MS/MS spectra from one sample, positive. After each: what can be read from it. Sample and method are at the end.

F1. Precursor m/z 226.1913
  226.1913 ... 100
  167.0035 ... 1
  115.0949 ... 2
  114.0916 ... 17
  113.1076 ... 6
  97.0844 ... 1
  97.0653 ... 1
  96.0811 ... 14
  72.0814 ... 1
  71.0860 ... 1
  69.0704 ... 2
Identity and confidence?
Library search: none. No formula scored well. By mass alone: 114.0916 C6H12NO+, 113.1076 C6H13N2+, 96.0811 C6H10N+, 72.0814 C4H10N+, 71.0860 C5H11+, 69.0704 C5H9+. RT = 1.1 min

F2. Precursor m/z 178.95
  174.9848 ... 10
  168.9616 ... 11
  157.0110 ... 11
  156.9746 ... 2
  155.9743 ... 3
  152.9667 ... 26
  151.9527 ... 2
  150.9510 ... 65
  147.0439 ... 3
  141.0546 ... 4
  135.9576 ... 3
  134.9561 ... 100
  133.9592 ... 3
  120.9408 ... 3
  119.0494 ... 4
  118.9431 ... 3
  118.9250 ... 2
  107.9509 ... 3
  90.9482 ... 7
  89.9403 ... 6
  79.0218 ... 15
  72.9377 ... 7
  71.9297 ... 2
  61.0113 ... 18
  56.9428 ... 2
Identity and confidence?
Reads as inorganic or metal-containing ion. Confidence 0.80. RT = 1.1 min

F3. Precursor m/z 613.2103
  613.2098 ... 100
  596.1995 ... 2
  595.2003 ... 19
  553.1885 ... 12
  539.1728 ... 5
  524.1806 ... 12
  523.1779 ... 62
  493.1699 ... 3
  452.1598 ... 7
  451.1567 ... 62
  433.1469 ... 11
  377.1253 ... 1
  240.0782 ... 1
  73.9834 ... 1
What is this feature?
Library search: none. No formula scored well. RT = 1.1 min

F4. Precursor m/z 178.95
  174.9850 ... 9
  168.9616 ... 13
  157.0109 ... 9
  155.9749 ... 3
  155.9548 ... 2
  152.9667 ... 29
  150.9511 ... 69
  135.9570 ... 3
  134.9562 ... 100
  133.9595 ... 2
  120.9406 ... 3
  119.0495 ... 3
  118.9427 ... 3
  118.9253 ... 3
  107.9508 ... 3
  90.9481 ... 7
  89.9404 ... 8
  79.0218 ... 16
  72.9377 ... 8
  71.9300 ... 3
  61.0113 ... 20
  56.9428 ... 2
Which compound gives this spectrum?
Reads as inorganic or metal-containing ion. Confidence 0.80. RT = 1.0 min

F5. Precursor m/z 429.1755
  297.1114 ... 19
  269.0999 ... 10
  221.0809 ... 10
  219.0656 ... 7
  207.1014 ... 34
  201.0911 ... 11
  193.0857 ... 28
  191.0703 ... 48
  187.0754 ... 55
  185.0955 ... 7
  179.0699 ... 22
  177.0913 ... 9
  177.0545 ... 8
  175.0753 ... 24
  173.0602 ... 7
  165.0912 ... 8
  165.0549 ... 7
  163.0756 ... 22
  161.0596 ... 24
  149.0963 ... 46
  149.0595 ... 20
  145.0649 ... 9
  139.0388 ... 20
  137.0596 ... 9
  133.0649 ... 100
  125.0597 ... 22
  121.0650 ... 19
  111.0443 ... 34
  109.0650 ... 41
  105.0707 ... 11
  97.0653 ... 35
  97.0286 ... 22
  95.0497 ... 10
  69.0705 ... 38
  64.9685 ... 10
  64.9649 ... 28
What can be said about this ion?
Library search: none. No formula scored well. By mass alone: 149.0963 C10H13O+, 139.0388 C7H7O3+, 125.0597 C7H9O2+, 121.0650 C8H9O+, 111.0443 C6H7O2+, 109.0650 C7H9O+, 97.0653 C6H9O+, 97.0286 C5H5O2+, 95.0497 C6H7O+. RT = 1.0 min

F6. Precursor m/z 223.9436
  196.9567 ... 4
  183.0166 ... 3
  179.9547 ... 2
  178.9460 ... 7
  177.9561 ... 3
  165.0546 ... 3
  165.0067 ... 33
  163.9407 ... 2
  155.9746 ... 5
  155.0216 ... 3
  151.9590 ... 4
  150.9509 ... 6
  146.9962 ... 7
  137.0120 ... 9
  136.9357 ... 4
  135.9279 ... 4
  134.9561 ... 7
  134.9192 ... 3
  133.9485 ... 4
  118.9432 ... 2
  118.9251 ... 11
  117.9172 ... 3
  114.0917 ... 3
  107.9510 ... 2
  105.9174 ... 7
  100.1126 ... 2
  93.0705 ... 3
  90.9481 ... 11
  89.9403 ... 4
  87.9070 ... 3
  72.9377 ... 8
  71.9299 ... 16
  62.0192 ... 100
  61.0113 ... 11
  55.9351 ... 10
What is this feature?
Reads as inorganic or metal-containing ion. Confidence 0.80. RT = 1.0 min

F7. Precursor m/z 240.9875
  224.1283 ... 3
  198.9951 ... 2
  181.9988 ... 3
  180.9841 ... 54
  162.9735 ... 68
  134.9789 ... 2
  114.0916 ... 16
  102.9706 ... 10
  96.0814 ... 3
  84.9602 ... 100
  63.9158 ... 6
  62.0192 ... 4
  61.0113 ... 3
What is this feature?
Reads as inorganic or metal-containing ion. Confidence 0.80. RT = 1.0 min

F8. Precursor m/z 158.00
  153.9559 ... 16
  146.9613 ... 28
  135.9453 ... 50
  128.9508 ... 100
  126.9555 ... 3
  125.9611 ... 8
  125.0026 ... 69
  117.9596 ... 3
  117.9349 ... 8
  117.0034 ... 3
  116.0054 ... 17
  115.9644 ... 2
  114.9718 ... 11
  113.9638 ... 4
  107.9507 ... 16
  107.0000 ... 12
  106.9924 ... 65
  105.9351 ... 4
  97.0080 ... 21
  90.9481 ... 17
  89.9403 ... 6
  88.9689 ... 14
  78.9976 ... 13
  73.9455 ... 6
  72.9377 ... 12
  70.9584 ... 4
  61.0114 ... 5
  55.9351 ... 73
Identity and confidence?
Reads as inorganic or metal-containing ion. Confidence 0.80. RT = 1.1 min

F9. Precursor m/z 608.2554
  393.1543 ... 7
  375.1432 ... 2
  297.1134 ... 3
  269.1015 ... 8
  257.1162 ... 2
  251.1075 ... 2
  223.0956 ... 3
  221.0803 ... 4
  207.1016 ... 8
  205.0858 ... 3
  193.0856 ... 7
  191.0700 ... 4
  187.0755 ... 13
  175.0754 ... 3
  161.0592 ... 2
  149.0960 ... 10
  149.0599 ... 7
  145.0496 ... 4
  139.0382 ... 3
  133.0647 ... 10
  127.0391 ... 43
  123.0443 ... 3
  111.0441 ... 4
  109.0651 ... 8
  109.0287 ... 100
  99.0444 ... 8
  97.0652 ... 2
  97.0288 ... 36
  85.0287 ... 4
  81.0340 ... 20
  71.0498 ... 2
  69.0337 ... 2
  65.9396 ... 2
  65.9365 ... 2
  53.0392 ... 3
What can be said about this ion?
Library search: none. No formula scored well. By mass alone: 149.0960 C10H13O+, 133.0647 C9H9O+, 127.0391 C6H7O3+, 109.0651 C7H9O+, 109.0287 C6H5O2+, 99.0444 C5H7O2+, 97.0288 C5H5O2+, 81.0340 C5H5O+. RT = 1.1 min

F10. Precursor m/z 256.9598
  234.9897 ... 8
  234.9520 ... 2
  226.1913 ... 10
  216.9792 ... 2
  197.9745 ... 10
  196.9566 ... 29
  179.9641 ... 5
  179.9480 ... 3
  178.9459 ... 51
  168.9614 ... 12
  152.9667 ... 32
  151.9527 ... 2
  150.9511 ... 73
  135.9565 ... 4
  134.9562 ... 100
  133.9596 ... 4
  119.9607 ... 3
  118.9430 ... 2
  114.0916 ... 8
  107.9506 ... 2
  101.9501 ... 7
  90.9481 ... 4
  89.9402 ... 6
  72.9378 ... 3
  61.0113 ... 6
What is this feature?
Reads as inorganic or metal-containing ion. Confidence 0.80. RT = 1.1 min

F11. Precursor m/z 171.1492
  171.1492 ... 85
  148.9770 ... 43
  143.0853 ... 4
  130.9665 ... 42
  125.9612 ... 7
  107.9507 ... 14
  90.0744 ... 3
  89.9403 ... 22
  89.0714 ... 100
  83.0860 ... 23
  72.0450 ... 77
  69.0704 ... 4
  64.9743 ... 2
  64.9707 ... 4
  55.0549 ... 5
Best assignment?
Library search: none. No formula scored well. By mass alone: 89.0714 C3H9N2O+, 83.0860 C6H11+. RT = 1.0 min

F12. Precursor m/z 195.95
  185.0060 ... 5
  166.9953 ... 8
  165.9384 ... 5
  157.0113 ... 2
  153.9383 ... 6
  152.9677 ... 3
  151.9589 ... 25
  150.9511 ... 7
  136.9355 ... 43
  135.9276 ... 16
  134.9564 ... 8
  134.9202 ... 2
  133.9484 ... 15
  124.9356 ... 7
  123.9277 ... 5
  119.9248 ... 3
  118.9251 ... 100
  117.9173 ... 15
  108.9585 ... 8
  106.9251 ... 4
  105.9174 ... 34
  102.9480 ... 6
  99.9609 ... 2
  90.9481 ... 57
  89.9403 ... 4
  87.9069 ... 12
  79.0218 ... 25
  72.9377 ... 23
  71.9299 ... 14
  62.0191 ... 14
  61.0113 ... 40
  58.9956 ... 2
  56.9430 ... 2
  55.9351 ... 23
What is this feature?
Reads as inorganic or metal-containing ion. Confidence 0.80. RT = 1.0 min

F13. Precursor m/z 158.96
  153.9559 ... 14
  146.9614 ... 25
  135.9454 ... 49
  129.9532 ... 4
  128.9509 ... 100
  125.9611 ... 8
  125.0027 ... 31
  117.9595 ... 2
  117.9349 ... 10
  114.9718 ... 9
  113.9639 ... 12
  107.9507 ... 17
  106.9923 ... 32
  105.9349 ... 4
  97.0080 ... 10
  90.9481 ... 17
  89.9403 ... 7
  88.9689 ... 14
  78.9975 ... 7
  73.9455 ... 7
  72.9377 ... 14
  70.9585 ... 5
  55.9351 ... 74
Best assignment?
Reads as inorganic or metal-containing ion. Confidence 0.80. RT = 1.0 min

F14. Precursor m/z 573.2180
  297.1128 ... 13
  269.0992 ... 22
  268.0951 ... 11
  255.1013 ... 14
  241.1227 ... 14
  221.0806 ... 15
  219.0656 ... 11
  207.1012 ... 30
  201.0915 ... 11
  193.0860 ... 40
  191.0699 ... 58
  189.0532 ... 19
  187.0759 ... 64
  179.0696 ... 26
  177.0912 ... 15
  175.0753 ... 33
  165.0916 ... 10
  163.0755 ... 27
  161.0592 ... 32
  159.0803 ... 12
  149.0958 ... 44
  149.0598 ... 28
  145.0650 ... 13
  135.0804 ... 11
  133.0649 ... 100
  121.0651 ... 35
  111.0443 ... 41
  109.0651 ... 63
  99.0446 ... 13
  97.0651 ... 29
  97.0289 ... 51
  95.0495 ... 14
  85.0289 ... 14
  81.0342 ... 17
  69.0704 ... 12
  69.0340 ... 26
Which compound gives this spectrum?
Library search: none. No formula scored well. By mass alone: 165.0916 C10H13O2+, 159.0803 C11H11O+, 135.0804 C9H11O+, 121.0651 C8H9O+, 111.0443 C6H7O2+, 109.0651 C7H9O+, 99.0446 C5H7O2+, 97.0651 C6H9O+, 97.0289 C5H5O2+, 95.0495 C6H7O+, 85.0289 C4H5O2+, 69.0704 C5H9+, 69.0340 C4H5O+. RT = 1.0 min

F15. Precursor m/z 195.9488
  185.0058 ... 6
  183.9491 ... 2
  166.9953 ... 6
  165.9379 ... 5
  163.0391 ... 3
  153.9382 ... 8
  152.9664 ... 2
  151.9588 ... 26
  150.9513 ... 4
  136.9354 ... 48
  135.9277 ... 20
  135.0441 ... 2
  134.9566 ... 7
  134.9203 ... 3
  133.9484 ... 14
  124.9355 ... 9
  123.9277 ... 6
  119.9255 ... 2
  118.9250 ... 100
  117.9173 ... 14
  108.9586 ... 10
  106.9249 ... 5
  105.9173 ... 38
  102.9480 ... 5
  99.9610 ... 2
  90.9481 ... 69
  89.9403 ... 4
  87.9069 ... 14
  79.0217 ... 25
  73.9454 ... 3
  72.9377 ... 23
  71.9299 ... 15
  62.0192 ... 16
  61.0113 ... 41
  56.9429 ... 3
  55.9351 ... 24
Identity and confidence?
Reads as inorganic or metal-containing ion. Confidence 0.80. RT = 1.1 min

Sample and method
Source: Euphorbiaceae
Instrument: Q-Exactive Plus
Preparation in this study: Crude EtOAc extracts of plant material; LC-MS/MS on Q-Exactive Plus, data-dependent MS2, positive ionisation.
Study design: Crude ethyl acetate extracts of many endemic New Caledonian Euphorbiaceae plant specimens were profiled by untargeted LC-MS/MS for biodiversity and natural product discovery. Each run is a different specimen extract.
Sample: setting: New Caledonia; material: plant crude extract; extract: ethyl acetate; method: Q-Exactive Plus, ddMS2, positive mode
Dataset: New Caledonian Euphorbiaceae part2
